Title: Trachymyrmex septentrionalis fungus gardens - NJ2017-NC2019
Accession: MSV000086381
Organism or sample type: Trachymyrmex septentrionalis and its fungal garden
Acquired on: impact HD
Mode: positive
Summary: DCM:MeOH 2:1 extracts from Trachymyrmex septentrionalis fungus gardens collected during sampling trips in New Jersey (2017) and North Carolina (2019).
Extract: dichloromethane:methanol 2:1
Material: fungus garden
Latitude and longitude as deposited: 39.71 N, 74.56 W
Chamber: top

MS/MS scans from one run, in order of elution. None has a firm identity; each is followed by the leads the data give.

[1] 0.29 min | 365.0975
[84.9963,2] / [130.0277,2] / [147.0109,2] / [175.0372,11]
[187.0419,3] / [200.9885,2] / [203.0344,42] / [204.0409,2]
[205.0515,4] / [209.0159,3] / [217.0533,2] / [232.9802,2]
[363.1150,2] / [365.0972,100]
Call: No formula scored well. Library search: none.

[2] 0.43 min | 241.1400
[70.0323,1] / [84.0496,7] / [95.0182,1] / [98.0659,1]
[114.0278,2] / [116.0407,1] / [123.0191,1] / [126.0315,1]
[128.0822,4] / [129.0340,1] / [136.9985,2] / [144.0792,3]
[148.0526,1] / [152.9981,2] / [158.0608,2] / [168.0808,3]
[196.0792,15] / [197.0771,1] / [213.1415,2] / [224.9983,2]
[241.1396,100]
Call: Small ions: 128.0822 C5H10N3O+. No formula scored well. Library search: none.

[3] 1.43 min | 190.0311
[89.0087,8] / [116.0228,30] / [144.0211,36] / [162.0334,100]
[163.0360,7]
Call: Likely calcium adduct ion: CaC6H13NOCl+.

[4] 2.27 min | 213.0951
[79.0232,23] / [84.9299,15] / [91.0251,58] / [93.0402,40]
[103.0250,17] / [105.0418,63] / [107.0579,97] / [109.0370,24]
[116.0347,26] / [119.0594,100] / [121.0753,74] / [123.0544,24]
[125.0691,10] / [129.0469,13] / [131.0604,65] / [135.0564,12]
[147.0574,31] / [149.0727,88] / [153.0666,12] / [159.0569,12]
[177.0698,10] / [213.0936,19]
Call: Small ions: 116.0347 C4H6NO3+. No formula scored well. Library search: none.

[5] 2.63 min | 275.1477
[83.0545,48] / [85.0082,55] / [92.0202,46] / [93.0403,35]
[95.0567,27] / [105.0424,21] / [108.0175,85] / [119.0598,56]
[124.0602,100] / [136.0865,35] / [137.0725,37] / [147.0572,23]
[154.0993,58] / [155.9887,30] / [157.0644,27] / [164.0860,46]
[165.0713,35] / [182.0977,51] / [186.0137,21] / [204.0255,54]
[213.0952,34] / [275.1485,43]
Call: Small ions: 157.0644 C11H9O+, 136.0865 C7H10N3+. No formula scored well. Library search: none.

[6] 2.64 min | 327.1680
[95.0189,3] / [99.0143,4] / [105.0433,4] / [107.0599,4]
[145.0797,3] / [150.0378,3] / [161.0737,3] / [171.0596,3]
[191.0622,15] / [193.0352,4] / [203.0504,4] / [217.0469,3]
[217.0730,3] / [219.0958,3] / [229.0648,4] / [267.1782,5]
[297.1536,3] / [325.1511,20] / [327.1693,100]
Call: Ion formula probably C17H24N2NaO3+. This scan alone may not settle the call.

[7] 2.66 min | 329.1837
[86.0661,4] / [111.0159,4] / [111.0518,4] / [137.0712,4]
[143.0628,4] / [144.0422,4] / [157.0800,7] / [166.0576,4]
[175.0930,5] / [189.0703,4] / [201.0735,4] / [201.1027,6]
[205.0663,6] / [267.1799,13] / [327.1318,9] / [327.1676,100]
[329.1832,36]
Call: Ion formula probably C17H26N2NaO3+. This scan alone may not settle the call.

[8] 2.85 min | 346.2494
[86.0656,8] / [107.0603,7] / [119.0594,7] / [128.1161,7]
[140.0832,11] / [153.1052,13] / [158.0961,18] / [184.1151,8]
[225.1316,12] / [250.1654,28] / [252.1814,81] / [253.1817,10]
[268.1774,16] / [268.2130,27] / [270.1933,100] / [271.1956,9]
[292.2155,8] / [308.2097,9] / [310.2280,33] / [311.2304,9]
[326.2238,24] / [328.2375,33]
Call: Precursor loses H2O to 328.2375, 2 H2O to 310.2280. Small ions: 158.0961 C11H12N+, 107.0603 C6H7N2+. No formula scored well. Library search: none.

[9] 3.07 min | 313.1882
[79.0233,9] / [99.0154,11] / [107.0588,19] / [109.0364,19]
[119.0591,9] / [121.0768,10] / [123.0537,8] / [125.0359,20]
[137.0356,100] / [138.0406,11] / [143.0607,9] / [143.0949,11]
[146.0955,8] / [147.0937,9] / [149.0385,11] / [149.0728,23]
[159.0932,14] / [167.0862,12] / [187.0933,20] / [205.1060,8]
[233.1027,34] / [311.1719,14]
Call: No formula scored well. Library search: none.

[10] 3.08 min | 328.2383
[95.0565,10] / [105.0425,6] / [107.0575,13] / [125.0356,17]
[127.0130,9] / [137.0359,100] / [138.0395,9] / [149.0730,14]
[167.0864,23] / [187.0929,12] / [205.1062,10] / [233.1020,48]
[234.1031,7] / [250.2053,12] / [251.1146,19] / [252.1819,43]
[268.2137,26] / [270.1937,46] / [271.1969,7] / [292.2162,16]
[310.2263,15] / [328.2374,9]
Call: Precursor loses H2O to 310.2263, 2 H2O to 292.2162. No formula scored well. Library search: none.

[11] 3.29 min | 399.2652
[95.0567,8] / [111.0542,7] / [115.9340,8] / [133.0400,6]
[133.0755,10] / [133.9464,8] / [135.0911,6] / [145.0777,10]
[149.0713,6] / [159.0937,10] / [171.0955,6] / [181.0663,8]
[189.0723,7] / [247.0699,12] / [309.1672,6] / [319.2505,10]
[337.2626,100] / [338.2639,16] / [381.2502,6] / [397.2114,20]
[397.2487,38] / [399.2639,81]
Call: Ion formula probably C24H35N2O3+.

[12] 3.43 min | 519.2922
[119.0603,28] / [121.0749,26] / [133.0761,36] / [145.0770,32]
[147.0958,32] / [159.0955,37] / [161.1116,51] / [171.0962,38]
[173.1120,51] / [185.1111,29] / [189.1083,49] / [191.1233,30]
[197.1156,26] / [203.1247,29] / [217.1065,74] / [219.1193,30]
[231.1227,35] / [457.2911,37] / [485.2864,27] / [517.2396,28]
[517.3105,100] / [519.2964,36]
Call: Small ions: 133.0761 C8H9N2+, 119.0603 C7H7N2+. No formula scored well. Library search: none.

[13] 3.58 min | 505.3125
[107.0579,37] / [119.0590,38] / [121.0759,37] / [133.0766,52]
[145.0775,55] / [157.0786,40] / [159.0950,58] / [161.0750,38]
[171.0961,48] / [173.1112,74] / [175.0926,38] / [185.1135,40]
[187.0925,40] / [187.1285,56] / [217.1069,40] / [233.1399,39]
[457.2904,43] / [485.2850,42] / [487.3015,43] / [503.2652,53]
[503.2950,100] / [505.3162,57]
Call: Precursor loses H2O to 487.3015. Small ions: 121.0759 C7H9N2+. No formula scored well. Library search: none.

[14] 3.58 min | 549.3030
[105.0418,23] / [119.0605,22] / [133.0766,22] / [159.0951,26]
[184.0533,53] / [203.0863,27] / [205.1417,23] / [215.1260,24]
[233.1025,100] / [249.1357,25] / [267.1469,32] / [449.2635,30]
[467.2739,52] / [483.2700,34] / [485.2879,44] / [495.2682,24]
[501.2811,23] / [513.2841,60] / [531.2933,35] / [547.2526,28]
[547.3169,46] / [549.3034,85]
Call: Ion formula probably C28H46NaO9+. This scan alone may not settle the call.

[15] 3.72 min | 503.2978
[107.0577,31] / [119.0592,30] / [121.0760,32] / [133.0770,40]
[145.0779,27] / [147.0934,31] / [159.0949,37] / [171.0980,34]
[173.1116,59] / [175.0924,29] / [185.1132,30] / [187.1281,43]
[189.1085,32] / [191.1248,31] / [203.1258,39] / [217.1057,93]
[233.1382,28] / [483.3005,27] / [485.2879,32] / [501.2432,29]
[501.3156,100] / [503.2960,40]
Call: Small ions: 121.0760 C7H9N2+. No formula scored well. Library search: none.

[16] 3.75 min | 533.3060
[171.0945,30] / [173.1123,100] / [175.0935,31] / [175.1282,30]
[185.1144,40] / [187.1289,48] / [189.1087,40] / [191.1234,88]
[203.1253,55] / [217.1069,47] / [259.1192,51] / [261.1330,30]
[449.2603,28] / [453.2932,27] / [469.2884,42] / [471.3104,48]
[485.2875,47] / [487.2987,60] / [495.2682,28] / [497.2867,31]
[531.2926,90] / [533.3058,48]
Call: Precursor loses CH2O2 to 487.2987, CH2O2 + H2O to 469.2884. No formula scored well. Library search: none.

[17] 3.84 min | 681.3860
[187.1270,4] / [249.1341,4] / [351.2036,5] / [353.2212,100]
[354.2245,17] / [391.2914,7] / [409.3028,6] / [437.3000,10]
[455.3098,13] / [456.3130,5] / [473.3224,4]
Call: Ion formula probably C36H57O12+. Another ion of the same compound would help confirm this. Much of the strong signal is not assigned to this ion.

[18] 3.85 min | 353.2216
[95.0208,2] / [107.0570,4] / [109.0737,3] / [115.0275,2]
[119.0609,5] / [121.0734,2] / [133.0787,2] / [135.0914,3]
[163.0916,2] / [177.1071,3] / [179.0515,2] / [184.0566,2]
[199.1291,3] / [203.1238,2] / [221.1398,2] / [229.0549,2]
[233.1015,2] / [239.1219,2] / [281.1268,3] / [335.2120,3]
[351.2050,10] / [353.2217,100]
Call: Small ions: 135.0914 C8H11N2+, 119.0609 C7H7N2+. No formula scored well. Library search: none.

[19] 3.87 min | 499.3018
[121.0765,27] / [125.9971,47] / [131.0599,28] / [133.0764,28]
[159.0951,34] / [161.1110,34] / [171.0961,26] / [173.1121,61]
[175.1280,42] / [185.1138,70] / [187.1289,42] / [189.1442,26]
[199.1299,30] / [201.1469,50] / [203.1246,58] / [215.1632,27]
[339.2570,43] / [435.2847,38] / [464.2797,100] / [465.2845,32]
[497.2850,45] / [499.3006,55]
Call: Precursor loses CH2O2 + H2O to 435.2847. Small ions: 133.0764 C8H9N2+, 131.0599 C8H7N2+, 121.0765 C7H9N2+. No formula scored well. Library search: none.

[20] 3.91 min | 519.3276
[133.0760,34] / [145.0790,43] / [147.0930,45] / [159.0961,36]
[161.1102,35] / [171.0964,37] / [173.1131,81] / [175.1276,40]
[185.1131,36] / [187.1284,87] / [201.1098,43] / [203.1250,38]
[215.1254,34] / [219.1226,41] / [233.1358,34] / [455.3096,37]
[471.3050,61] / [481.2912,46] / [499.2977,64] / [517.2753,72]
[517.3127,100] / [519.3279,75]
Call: Precursor loses CH2O2 + H2O to 455.3096. Small ions: 133.0760 C8H9N2+. No formula scored well. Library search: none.

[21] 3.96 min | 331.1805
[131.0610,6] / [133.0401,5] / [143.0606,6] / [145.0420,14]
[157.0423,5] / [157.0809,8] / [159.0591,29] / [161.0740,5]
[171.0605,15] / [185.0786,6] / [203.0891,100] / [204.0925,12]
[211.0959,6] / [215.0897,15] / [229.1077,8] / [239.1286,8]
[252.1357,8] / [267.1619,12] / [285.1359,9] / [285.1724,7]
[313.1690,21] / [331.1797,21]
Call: Precursor loses H2O to 313.1690. Candidate ion formulas, none certain: C14H27N4O3S+ (49% of fragment height). If right, neutral C14H26N4O3S, [M+H]+. Under C14H27N4O3S+: peaks explained: 313.1690 C14H25N4O2S+, 161.0740 C6H13N2OS+, 159.0591 C6H11N2OS+, 157.0423 C6H9N2OS+, 145.0420 C5H9N2OS+, 143.0606 C9H7N2+, 133.0401 C7H5N2O+, 131.0610 C8H7N2+. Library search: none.

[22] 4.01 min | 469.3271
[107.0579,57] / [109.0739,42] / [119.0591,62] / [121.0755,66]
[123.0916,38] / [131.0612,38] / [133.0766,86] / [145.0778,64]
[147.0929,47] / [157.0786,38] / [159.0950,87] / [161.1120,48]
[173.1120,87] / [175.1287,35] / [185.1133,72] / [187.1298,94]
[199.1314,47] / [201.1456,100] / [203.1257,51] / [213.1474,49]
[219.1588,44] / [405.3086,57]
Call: Small ions: 123.0916 C7H11N2+, 121.0755 C7H9N2+. No formula scored well. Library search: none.
